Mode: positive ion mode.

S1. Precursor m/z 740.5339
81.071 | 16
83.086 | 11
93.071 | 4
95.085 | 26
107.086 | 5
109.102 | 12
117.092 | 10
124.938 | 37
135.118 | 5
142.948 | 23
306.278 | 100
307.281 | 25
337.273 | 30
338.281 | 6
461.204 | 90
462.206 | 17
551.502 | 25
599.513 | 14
Best ion formula, uncertain: C41H74NO10+. This scan alone may not settle the call. RT 6.3 min.
Peak formulas, by exact mass: 81.071 = C6H9+ | 83.086 = C6H11+ | 93.071 = C7H9+ | 95.085 = C7H11+ | 107.086 = C8H11+ | 306.278 = C20H36NO+ | 337.273 = C21H37O3+ | 551.502 = C35H67O4+

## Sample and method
Sample origin: Zea mays with Bacillus subtilis
Mass spectrometer: Q-Exactive
Preparation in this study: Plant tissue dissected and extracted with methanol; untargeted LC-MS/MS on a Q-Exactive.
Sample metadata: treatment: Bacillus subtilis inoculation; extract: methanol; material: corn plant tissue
Study: Corn-Bacillus Interaction V
Keywords: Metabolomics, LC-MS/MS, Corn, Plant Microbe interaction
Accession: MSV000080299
